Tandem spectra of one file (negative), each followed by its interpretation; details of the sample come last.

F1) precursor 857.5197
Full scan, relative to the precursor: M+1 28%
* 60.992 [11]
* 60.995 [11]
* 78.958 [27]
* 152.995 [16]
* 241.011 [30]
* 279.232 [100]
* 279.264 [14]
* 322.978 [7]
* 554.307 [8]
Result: Ion formula probably C45H78O13P-. A better scan would help confirm this. Retention time: 8.5 min.

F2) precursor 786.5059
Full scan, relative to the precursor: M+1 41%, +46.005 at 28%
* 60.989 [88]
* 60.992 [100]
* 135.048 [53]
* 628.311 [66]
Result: Ion formula probably C45H73NO8P-. A better scan would help confirm this. Retention time: 8.7 min.

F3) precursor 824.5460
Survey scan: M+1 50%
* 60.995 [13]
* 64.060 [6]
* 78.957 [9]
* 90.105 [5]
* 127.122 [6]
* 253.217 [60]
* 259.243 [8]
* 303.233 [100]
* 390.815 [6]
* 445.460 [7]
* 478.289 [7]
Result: Composition C45H79NO10P-; not identified further. Retention time: 8.9 min.

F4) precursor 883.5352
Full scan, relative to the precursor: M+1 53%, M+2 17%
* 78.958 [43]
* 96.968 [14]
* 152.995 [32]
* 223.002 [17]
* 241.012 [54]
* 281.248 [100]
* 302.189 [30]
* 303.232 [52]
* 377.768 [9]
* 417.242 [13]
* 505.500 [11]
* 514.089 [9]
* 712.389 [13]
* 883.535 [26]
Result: Composition C47H80O13P-; not identified further. A better scan would help confirm this. Retention time: 9.1 min.

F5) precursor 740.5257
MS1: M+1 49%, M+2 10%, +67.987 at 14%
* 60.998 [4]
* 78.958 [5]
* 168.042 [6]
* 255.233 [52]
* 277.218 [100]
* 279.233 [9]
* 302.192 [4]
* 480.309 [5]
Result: Likely formula C41H76NO8P ([M-H]-, ion C41H75NO8P-). Retention time: 9.4 min.
Chance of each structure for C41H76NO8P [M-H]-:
CCC=CCC=CCC=CCCCCCCCC(=O)OCC(COP(=O)(O)OCCN(C)C)OC(=O)CCCCCCCCCCCCCCC (19%)
CCC=CCC=CCC=CCCCCCCCC(=O)OC(COC(=O)CCCCCCCCCCCCCCC)COP(=O)(O)OCCN(C)C (18%)
none of these (63%)
Peak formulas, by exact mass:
255.233 C16H31O2-
277.218 C18H29O2-
279.233 C18H31O2-
302.192 C22H24N-

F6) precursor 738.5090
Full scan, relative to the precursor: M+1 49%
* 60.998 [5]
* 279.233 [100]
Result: Composition C41H73NO8P-; not identified further. Retention time: 9.4 min.

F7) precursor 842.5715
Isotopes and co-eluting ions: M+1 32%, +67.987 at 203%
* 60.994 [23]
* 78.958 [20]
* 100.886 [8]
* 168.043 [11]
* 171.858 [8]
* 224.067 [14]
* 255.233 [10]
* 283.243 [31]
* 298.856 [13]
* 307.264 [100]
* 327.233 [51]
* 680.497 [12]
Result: Composition C49H81NO8P-; not identified further. Another ion of the same compound would help confirm this. Retention time: 9.6 min.

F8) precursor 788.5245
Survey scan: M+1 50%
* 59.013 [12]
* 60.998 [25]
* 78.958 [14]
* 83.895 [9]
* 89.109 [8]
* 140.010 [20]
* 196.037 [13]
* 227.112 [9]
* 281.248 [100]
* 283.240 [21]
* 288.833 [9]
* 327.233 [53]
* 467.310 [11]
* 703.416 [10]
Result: Composition C45H75NO8P-; not identified further. A better scan would help confirm this. Retention time: 9.7 min.

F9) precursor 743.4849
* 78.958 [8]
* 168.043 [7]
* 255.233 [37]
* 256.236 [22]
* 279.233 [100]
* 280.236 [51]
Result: Composition C40H72O10P-; not identified further. The spectrum may be mixed. Retention time: 9.8 min.

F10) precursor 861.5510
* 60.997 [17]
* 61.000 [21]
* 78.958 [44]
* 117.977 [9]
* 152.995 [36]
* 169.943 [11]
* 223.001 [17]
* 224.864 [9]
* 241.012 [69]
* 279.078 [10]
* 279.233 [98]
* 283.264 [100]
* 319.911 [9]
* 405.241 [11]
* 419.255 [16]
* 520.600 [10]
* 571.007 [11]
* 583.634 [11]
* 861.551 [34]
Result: Ion formula probably C45H82O13P-. This spectrum alone may not be enough to confirm it. The spectrum may be mixed. Retention time: 9.9 min.

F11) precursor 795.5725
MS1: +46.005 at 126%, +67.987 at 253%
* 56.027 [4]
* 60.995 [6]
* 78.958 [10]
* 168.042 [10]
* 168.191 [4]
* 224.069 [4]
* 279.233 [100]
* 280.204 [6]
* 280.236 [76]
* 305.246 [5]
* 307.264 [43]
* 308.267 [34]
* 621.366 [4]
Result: Ion formula probably C45H81NO8P-. The selected precursor is its M+1 isotope peak. Retention time: 9.9 min.

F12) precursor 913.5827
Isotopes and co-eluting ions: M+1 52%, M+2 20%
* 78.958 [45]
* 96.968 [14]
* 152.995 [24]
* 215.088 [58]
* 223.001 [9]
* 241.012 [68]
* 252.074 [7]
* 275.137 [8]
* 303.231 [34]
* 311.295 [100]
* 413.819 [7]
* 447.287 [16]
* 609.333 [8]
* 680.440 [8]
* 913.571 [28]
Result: Composition C49H86O13P-; not identified further. Retention time: 10.5 min.

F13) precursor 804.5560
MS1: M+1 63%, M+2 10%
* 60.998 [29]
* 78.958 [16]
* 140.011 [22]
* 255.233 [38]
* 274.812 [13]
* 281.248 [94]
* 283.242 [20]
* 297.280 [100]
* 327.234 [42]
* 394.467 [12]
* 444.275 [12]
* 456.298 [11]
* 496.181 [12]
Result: Composition C46H79NO8P-; not identified further. Retention time: 10.7 min.

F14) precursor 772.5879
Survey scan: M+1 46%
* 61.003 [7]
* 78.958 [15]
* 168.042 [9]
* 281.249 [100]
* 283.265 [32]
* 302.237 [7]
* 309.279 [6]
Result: Probably PE 38:1, C43H84NO8P, as [M-H]-. A better scan would help confirm this. Retention time: 11.2 min.
Peak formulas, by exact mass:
281.249 C18H33O2-
283.265 C18H35O2-

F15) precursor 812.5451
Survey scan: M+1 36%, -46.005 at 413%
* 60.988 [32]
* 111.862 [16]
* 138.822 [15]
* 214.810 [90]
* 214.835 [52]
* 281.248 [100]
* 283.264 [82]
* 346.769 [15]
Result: Ion formula probably C44H79NO10P-. Much of the strong signal is not assigned to this ion. Retention time: 11.4 min.

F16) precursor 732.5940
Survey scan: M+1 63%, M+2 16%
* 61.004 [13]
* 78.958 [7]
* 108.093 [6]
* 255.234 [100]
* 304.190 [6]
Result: Tentatively the lipid PC O-33:0 (C41H84NO7P, [M-H]-). Another ion of the same compound would help confirm this. Retention time: 11.5 min.
Peak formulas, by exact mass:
255.234 C16H31O2-

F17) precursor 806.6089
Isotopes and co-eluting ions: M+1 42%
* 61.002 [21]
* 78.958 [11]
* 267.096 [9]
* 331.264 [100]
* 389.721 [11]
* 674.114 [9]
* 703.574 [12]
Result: Ion formula probably C47H85NO7P-. A better scan would help confirm this. Retention time: 12.0 min.

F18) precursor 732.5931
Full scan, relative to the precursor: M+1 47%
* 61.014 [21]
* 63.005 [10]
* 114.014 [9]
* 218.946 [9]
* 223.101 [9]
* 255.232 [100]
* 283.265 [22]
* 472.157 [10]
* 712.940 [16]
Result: Ion formula probably C41H83NO7P-. Retention time: 12.3 min.

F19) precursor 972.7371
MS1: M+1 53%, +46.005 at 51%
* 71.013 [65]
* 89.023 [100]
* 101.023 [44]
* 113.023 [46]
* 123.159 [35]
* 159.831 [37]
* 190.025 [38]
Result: Ion formula probably C54H102NO13-. Retention time: 12.3 min.

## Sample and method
Sample origin: Mus musculus
Mass spectrometer: Thermo Q Exactive HF-X Orbitrap
Preparation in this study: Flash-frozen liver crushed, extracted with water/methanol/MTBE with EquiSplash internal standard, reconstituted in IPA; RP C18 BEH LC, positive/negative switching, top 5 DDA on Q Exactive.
This injection: material: liver; extract: water/methanol/MTBE liquid-liquid partition; strain: C57BL/6J; genotype: wild type; method: reversed phase C18 lipidomics, positive/negative switching
Project: p53 K316P mutation results in increased liver triglyceride levels and increased rates of de novo lipogenesis.
Repository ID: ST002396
